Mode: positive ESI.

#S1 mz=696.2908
(86.0972 | 3) [C5H12N+] (95.0864 | 4) [C7H11+] (109.1022 | 3) [C8H13+] (140.0695 | 3) (145.0296 | 2) (147.0347 | 3) (147.0440 | 13) [C9H7O2+] (162.0560 | 5) [C9H8NO2+] (177.0551 | 15) [C10H9O3+] (193.0886 | 3) [C14H11N+•]
(213.1293 | 6) (520.2519 | 3) (599.5140 | 4) (696.2905 | 100) [C37H43N3NaO9+ (precursor)]
Identity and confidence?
Tentatively N(1),N(5),N(10)-triferuloyl spermidine, COc1cc(C=CC(=O)NCCCCN(CCCNC(=O)C=Cc2ccc(O)c(OC)c2)C(=O)C=Cc2ccc(O)c(OC)c2)ccc1O (C37H43N3O9, [M+Na]+). This scan alone may not settle the call. RT = 218 s.
Possible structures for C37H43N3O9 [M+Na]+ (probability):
N(1),N(5),N(10)-triferuloyl spermidine, COc1cc(C=CC(=O)NCCCCN(CCCNC(=O)C=Cc2ccc(O)c(OC)c2)C(=O)C=Cc2ccc(O)c(OC)c2)ccc1O (50%)
other (50%)

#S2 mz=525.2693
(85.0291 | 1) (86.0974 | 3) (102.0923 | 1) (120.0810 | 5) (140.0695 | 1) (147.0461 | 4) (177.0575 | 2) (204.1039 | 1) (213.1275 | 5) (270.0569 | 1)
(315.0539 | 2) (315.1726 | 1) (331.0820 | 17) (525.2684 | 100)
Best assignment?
Low-mass fragments fit 120.0810 C8H10N+, 102.0923 C5H12NO+, 86.0974 C5H12N+, 85.0291 C4H5O2+. RT = 220 s

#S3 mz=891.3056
(145.0286 | 9) [C9H5O2+] (162.0553 | 8) (177.0548 | 40) [C10H9O3+] (205.0475 | 100) [C9H10NaO4+] (206.0507 | 8) (213.1275 | 6) [C15H17O+] (215.1435 | 10) [C15H19O+] (234.1123 | 14) (322.2180 | 5) (439.1370 | 8)
(453.1605 | 5) (498.2701 | 6) (874.4512 | 6) (891.3047 | 15) [C44H52NaO18+ (precursor)]
What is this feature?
Likely formula C44H52O18 ([M+Na]+, ion C44H52NaO18+). This scan alone may not settle the call. RT = 221 s.
Possible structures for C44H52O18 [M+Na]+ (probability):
COc1cc(C(=O)C(CO)Oc2c(OC)cc(C3OCC4C(c5cc(OC)c(OC(CO)C(O)c6cc(OC)c(O)c(OC)c6)c(OC)c5)OCC34)cc2OC)cc(OC)c1O (in silico) (10%)
COc1cc(C(=O)C(CO)Oc2c(OC)cc(C(O)C(CO)Oc3c(OC)cc(C4OCC5C(c6cc(OC)c(O)c(OC)c6)OCC45)cc3OC)cc2OC)cc(OC)c1O (in silico) (3%)
other (87%)

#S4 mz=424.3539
(114.0916 | 19) [C6H12NO+] (119.0506 | 9) (145.0285 | 41) [C9H5O2+] (147.0442 | 60) [C9H7O2+] (177.0549 | 97) [C10H9O3+] (197.2012 | 13) [C12H25N2+] (209.1682 | 11) (267.0678 | 14) (293.2582 | 31) [C18H33N2O+] (307.1009 | 10)
(325.1075 | 22) (406.3431 | 57) [C24H44N3O2+] (407.3454 | 20) (424.3532 | 100) [C24H46N3O3+ (precursor)]
Annotation?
Ion formula probably C24H46N3O3+. RT = 225 s

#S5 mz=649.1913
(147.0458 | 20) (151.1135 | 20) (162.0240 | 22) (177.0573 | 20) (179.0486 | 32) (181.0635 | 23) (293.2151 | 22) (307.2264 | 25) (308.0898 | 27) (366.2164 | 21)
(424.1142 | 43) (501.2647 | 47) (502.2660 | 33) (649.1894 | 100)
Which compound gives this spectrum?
No confident match or formula. RT = 226 s

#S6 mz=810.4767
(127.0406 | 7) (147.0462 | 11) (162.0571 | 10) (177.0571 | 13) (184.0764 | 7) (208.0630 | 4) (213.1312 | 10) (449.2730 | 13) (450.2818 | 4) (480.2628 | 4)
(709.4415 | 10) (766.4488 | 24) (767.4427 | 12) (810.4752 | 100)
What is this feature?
Not annotated. RT = 227 s

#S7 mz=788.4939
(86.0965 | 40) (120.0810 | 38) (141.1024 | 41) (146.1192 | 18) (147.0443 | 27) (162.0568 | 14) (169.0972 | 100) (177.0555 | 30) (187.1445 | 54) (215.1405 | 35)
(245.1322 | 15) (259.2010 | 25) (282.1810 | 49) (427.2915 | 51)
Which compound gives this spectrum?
Low-mass fragments fit 141.1024 C7H13N2O+, 120.0810 C8H10N+, 86.0965 C5H12N+. RT = 228 s

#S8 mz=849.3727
(145.0287 | 23) [C9H5O2+] (146.0621 | 10) (147.0443 | 53) [C9H7O2+] (177.0547 | 100) [C10H9O3+] (207.0688 | 9) (308.0666 | 20) [C16H10N3O4+] (325.1083 | 14) (351.0858 | 32) [C20H15O6+] (422.1618 | 14) [C24H24NO6+] (439.1866 | 32) [C24H27N2O6+]
(440.1982 | 13) [C27H26N3O3+] (673.3377 | 13) (674.3367 | 8) (703.3500 | 11)
What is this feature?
Ion formula probably C47H53N4O11+. This scan alone may not settle the call. RT = 228 s

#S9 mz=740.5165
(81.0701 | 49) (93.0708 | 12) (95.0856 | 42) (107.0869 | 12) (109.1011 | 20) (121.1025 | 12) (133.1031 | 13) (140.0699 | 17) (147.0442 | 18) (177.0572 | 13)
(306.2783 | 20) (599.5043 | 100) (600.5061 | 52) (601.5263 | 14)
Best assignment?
Low-mass fragments fit 109.1011 C8H13+, 95.0856 C7H11+, 93.0708 C7H9+, 81.0701 C6H9+. RT = 230 s

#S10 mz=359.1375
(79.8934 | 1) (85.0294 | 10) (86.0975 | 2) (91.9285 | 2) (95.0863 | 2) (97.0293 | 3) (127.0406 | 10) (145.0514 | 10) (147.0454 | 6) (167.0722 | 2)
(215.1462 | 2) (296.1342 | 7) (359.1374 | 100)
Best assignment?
Low-mass fragments fit 97.0293 C5H5O2+, 95.0863 C7H11+, 85.0294 C4H5O2+. RT = 234 s

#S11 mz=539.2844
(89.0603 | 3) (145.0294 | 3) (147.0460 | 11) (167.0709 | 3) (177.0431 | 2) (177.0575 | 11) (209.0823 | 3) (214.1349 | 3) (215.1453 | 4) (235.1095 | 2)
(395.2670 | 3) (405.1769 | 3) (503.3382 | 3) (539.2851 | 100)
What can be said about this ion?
Low-mass fragments fit 89.0603 C4H9O2+. RT = 235 s

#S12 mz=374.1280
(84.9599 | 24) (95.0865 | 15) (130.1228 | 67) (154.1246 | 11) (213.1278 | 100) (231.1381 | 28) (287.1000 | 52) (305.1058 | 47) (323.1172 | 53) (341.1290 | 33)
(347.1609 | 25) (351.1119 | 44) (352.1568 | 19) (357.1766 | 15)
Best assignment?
Low-mass fragments fit 130.1228 C7H16NO+, 95.0865 C7H11+. RT = 239 s

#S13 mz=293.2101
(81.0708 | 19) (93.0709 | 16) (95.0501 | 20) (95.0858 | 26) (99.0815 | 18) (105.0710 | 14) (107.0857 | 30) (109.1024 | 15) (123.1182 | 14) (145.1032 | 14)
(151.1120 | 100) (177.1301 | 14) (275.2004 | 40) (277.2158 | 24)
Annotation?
Neutral losses: H2O to 275.2004. Formula candidates: C18H29O3+ (51% of fragment height). Under C18H29O3+: fragment formulas: 275.2004 C18H27O2+, 151.1120 C10H15O+, 107.0857 C8H11+, 99.0815 C6H11O+, 95.0858 C7H11+, 95.0501 C6H7O+, 93.0709 C7H9+, 81.0708 C6H9+. RT = 242 s

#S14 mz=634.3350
(97.1014 | 68) [C7H13+] (145.0285 | 23) [C9H5O2+] (147.0443 | 29) [C9H7O2+] (177.0549 | 79) [C10H9O3+] (179.0486 | 17) (231.0436 | 23) (277.2159 | 61) [C18H29O2+] (309.2419 | 49) [C19H33O3+] (352.2370 | 21) [C19H32N2O4+•] (359.1637 | 26) [C16H27N2O5S+]
(455.2574 | 100) [C23H39N2O5S+] (456.2608 | 25) (487.2837 | 73) [C24H43N2O6S+] (488.2874 | 23)
What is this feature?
Likely formula C29H51N3O10S ([M+H]+, ion C29H52N3O10S+). RT = 243 s

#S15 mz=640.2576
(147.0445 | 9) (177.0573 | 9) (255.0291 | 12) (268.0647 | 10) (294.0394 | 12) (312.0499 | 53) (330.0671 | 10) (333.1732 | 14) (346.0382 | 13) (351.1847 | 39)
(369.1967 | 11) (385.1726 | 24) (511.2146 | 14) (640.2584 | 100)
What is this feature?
Neutral losses: C5H7NO3 to 511.2146. Formula candidates: C34H44NO7P2+ (100% of fragment height); C25H42N3O16+ (95% of fragment height). RT = 244 s

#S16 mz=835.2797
(95.0855 | 11) [C7H11+] (145.0286 | 42) [C9H5O2+] (147.0461 | 12) (167.0703 | 13) [C9H11O3+] (177.0548 | 100) [C10H9O3+] (178.0607 | 11) (181.0497 | 53) [C9H9O4+] (233.0809 | 11) [C13H13O4+] (235.1003 | 12) (385.1273 | 11) [C21H21O7+]
(397.1299 | 14) [C22H21O7+] (415.1399 | 15) [C22H23O8+] (575.5038 | 34) (576.5078 | 14)
Annotation?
Likely formula C43H46O17 ([M+H]+, ion C43H47O17+). RT = 254 s

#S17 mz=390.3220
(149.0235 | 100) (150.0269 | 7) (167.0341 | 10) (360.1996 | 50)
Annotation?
Ion formula probably C21H44NO5+. The call may need more than this one scan. RT = 258 s

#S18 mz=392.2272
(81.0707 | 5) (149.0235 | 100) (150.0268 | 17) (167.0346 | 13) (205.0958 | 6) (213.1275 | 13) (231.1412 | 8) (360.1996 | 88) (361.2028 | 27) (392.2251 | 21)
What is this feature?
Neutral losses: CH4O to 360.1996. Low-mass fragments fit 81.0707 C6H9+. RT = 260 s

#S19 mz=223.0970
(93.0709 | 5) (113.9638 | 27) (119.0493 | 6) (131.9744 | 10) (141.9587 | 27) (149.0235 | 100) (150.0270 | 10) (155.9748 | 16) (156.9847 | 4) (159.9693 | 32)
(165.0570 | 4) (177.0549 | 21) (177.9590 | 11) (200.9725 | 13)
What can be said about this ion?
Best structure, with high confidence: Diethyl phthalate, CCOC(=O)c1ccccc1C(=O)OCC (C12H14O4, [M+H]+). Some main peaks are unassigned, so the spectrum may be mixed. RT = 263 s

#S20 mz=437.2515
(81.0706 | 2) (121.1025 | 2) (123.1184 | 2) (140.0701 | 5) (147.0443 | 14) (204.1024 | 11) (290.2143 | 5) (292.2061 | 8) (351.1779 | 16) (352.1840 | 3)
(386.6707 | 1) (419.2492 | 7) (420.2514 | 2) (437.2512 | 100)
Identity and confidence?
Low-mass fragments fit 81.0706 C6H9+. RT = 267 s

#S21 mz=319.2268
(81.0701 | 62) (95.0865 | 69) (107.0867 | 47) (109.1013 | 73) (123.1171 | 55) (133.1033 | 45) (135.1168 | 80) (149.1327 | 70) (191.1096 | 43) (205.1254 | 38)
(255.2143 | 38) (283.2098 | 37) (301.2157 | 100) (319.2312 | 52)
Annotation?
Neutral losses: H2O to 301.2157. Formula candidates: C20H31O3+ (47% of fragment height). Under C20H31O3+: main product ions: 301.2157 C20H29O2+, 149.1327 C11H17+, 135.1168 C10H15+, 123.1171 C9H15+, 109.1013 C8H13+, 95.0865 C7H11+, 81.0701 C6H9+. RT = 270 s

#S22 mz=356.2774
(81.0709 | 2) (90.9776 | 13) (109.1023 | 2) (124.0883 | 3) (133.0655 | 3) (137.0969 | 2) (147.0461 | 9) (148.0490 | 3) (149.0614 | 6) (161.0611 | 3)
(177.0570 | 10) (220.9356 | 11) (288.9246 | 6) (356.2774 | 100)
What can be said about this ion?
The ion is C18H39NNaO4+. This ion alone may not settle the call. RT = 270 s

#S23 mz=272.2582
(86.0601 | 7) [C4H8NO+] (88.0768 | 5) (100.0759 | 15) [C5H10NO+] (232.9320 | 5) (254.2479 | 100) [C16H32NO+] (255.2515 | 24) (272.2583 | 35) [C16H34NO2+ (precursor)]
What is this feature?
Ion formula probably C16H34NO2+. The call may need more than this one scan. RT = 272 s

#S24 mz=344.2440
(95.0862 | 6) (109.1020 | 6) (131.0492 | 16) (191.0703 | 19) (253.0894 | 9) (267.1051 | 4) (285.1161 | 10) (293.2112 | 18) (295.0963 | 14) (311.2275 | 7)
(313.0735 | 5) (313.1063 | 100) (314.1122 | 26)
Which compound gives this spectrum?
The ion is C18H34NO5+. This scan alone may not settle the call. Some main peaks are unassigned, so the spectrum may be mixed. RT = 273 s

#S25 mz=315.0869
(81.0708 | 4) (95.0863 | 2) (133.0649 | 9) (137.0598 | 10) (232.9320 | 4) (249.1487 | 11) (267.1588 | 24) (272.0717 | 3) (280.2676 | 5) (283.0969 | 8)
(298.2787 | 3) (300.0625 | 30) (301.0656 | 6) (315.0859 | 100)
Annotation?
Likely formula C17H14O6 ([M+H]+, ion C17H15O6+). RT = 273 s

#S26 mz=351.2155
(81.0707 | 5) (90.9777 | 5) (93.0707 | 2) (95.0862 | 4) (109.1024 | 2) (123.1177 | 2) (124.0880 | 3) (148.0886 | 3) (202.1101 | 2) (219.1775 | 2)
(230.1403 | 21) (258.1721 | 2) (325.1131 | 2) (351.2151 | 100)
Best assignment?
Ion formula probably C20H31O5+. This ion alone may not settle the call. RT = 274 s

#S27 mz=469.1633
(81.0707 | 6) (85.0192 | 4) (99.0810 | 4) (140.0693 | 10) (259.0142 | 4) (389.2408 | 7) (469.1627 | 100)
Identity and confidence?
The ion is C24H30KO7+. This ion alone may not settle the call. RT = 275 s

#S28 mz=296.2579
(79.0545 | 11) [C6H7+] (81.0701 | 11) [C6H9+] (82.0654 | 10) [C5H8N+] (91.0544 | 10) [C7H7+] (93.0700 | 14) [C7H9+] (95.0856 | 12) [C7H11+] (107.0856 | 9) [C8H11+] (119.0858 | 8) [C9H11+] (133.0650 | 59) [C9H9O+] (232.9284 | 31)
(248.2373 | 11) [C17H30N+] (250.9387 | 20) (278.2477 | 100) [C18H32NO+] (279.2516 | 26)
Which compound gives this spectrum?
Tentatively the lipid SPB 18:3;O2 (C18H33NO2, [M+H]+). RT = 277 s

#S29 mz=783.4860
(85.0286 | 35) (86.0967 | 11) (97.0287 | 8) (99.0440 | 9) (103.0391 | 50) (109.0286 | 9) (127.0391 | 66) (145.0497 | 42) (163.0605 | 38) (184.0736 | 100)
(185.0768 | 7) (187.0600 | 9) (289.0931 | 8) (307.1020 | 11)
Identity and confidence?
Low-mass fragments fit 127.0391 C6H7O3+, 109.0286 C6H5O2+, 103.0391 C4H7O3+, 97.0287 C5H5O2+, 86.0967 C5H12N+, 85.0286 C4H5O2+. RT = 278 s

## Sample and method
Sample origin: Zea mays
Mass spectrometer: Q-Exactive
Preparation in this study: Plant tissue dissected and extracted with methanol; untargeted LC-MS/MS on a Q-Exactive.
Material: corn plant tissue
Treatment: untreated control
Extract: methanol
Project: Corn-Bacillus Interaction V
MassIVE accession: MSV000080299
